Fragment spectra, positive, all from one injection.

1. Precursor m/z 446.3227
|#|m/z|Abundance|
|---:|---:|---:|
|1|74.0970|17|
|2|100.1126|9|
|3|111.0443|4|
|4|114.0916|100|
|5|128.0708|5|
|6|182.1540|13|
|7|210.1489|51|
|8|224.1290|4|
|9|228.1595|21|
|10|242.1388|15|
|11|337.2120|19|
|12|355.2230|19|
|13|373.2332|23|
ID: Tentatively O=C(O)CCCCCC(=O)NCCCCCCCCNC(=O)CCCCCC(=O)O or a related isomer (C22H40N2O6, [M+NH4]+). Class: Fatty Acyls. Estimated probability 0.51. Retention 3.9 min.

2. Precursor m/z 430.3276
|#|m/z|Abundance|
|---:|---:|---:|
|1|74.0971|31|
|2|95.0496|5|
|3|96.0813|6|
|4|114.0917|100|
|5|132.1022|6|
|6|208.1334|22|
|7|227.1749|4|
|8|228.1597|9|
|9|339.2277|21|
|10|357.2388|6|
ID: By mass alone: 132.1022 C6H14NO2+, 114.0917 C6H12NO+, 96.0813 C6H10N+, 95.0496 C6H7O+, 74.0971 C4H12N+. Candidate ion formulas, none certain: C22H44N3O5+ (74% of fragment height). The first would be C22H43N3O5 as [M+H]+. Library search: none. Retention 3.9 min.

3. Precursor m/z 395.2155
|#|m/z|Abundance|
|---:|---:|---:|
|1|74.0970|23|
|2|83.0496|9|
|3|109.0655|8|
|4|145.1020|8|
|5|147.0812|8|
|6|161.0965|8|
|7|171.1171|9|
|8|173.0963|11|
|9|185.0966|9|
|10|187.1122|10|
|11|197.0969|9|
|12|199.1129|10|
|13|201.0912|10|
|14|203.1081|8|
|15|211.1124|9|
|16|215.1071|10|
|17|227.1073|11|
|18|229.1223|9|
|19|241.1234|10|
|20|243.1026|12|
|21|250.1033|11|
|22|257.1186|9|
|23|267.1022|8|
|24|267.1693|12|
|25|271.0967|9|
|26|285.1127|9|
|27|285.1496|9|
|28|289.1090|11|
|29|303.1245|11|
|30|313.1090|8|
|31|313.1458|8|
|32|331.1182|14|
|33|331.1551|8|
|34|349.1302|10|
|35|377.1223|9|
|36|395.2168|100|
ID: Likely formula C18H32N2O6 ([M+Na]+, ion C18H32N2NaO6+). Another ion of the same compound would help confirm this. Estimated probability 0.86. Retention 3.9 min.

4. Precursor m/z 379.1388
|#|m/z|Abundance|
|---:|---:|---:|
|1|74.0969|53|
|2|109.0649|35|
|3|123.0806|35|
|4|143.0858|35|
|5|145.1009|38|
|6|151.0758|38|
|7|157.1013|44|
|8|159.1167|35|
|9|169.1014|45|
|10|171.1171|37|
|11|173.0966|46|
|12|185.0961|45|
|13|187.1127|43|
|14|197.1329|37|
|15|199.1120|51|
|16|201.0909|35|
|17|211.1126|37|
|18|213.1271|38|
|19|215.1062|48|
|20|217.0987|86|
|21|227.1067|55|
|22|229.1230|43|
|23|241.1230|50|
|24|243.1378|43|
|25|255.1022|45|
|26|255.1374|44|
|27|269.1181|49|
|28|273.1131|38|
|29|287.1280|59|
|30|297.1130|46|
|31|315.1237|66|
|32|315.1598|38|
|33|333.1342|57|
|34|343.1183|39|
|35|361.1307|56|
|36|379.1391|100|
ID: Losses from the precursor: 2 H2O to 343.1183, CH2O2 to 333.1342, CH2O2 + H2O to 315.1237. Likely formula C19H22O8 ([M+H]+, ion C19H23O8+). Estimated probability 0.83. Retention 3.9 min.

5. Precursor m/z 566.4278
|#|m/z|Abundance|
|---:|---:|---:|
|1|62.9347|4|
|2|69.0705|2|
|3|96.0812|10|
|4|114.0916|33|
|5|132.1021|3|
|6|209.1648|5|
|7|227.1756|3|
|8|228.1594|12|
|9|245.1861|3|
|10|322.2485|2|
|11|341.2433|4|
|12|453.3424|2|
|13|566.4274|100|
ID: By mass alone: 132.1021 C6H14NO2+, 114.0916 C6H12NO+, 96.0812 C6H10N+, 69.0705 C5H9+. Formula: undetermined. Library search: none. Retention 3.9 min.

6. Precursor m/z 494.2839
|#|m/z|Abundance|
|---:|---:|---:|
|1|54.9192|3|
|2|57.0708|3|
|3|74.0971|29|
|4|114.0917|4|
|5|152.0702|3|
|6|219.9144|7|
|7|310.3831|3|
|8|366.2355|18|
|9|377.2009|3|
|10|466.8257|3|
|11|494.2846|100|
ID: Likely formula C23H41N3O7 ([M+Na]+, ion C23H41N3NaO7+). Another ion of the same compound would help confirm this. Estimated probability 0.85. Retention 3.9 min.

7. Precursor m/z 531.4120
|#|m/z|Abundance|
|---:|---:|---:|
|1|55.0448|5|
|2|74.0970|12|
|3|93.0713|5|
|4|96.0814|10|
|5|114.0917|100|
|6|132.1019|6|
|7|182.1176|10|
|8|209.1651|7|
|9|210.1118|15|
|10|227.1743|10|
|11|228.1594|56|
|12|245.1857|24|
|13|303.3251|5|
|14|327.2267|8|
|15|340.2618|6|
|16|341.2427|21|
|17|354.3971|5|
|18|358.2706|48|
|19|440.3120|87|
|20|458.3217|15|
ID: Likely formula C27H51N3O6 ([M+NH4]+, ion C27H55N4O6+). Estimated probability 0.88. Retention 3.9 min.

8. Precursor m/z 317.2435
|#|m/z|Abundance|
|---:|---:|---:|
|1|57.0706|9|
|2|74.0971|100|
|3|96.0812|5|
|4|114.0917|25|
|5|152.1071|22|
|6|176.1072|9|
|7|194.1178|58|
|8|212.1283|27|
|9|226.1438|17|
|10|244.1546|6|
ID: By mass alone: 114.0917 C6H12NO+, 96.0812 C6H10N+, 74.0971 C4H12N+. Candidate ion formulas, none certain: C16H33N2O4+ (51% of fragment height). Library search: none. Retention 3.9 min.

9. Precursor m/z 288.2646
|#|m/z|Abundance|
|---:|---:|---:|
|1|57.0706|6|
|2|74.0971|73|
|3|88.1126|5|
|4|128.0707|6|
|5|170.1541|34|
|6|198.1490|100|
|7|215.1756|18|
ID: By mass alone: 170.1541 C10H20NO+, 88.1126 C5H14N+, 74.0971 C4H12N+. Candidate ion formulas, none certain: C15H34N3O2+ (71% of fragment height). The first would be C15H33N3O2 as [M+H]+. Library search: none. Retention 4.0 min.

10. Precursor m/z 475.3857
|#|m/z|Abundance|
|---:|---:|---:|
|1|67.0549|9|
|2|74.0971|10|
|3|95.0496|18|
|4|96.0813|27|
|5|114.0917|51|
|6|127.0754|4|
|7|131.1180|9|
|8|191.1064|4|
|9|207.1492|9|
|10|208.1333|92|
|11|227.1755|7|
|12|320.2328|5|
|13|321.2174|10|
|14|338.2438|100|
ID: By mass alone: 131.1180 C6H15N2O+, 114.0917 C6H12NO+, 96.0813 C6H10N+, 95.0496 C6H7O+, 74.0971 C4H12N+. Formula: undetermined. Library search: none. Retention 4.0 min.

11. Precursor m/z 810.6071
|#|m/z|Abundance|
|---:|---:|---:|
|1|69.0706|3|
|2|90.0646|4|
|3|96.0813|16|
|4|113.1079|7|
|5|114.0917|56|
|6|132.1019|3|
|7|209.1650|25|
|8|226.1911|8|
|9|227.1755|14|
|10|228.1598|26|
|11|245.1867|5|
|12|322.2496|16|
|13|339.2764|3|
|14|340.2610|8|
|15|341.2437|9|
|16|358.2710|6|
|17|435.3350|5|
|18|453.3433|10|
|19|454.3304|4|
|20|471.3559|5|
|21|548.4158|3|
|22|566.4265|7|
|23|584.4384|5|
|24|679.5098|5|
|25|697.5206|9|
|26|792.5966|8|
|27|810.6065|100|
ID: Likely formula C42H79N7O8 ([M+H]+, ion C42H80N7O8+). Estimated probability 0.75. Retention 4.0 min.
Structure candidates for C42H79N7O8 [M+H]+, most likely first: NCCCCCC(=O)NCCCCCC(=O)NCCCCCC(=O)NCCCCCC(=O)NCCCCCC(=O)NCCCCCC(=O)NCCCCCC(=O)O (in silico) 17%; something else 83%

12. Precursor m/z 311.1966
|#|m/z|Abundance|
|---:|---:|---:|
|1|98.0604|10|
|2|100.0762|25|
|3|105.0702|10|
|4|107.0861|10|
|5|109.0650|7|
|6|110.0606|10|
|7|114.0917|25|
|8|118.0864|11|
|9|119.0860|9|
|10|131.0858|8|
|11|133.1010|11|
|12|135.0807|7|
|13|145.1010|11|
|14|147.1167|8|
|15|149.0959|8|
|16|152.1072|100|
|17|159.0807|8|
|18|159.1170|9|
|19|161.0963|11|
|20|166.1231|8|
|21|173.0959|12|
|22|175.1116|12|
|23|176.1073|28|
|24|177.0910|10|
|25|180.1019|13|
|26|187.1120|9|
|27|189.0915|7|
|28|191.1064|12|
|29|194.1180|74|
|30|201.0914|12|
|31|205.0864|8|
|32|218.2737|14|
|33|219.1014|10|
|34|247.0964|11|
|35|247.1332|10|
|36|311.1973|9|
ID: Ion formula probably C16H27N2O4+. Estimated probability 0.52. Retention 4.0 min.

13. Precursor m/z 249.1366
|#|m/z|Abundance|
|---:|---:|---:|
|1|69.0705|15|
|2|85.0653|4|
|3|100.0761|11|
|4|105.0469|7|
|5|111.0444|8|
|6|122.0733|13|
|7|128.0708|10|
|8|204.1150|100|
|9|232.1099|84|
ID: Losses from the precursor: NH3 to 232.1099, CH3NO to 204.1150. Likely formula C11H21ClN2O2 ([M+H]+, ion C11H22ClN2O2+). Class: Fatty Acyls. Estimated probability 0.89. Retention 4.0 min.
Structure candidates for C11H21ClN2O2 [M+H]+, most likely first: NC(=O)CCCCC(=O)NCCCCCCl (in silico) 21%; something else 79%

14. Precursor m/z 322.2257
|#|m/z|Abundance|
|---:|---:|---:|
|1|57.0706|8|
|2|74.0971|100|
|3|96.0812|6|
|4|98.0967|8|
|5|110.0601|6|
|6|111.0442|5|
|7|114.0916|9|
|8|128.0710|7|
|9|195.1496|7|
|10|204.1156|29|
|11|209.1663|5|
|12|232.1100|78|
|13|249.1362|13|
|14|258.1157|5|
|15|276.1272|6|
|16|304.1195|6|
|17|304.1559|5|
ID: By mass alone: 114.0916 C6H12NO+, 98.0967 C6H12N+, 96.0812 C6H10N+, 74.0971 C4H12N+, 57.0706 C4H9+. Candidate ion formulas, none certain: C14H33N3O3P+ (70% of fragment height). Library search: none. Retention 4.0 min.

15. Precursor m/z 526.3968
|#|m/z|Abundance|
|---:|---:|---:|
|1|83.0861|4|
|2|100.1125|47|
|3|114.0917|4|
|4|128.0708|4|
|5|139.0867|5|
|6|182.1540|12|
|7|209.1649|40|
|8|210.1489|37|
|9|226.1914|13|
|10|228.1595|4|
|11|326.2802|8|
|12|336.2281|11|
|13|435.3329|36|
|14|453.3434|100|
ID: Ion formula probably C27H52N5O5+. This scan alone may not settle the call. Estimated probability 0.72. Retention 4.0 min.
Structure candidates for C27H51N5O5 [M+H]+, most likely first: CCC(=O)NCCCCCC(=O)NCCCCCC(=O)NCCCCCC(=O)NCCCCCC(N)=O (in silico) 12%; something else 88%

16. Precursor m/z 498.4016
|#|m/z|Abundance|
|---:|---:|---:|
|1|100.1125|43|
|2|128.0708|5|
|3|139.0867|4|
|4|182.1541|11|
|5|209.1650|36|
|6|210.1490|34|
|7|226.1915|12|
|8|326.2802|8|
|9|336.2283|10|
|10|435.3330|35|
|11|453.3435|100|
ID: By mass alone: 100.1125 C6H14N+. Formula: undetermined. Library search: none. Retention 4.1 min.

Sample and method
Source given for the study: environmental samples
MS platform: Q Exactive HF
Preparation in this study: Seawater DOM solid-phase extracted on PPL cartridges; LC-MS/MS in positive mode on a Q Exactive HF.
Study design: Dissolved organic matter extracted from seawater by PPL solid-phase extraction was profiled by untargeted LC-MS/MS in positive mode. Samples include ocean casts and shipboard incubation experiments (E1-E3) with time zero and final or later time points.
Method: LC-MS/MS positive mode, Q Exactive HF
Extract: PPL solid-phase extraction
Material: seawater dissolved organic matter
Setting: incubation experiment E2
Title: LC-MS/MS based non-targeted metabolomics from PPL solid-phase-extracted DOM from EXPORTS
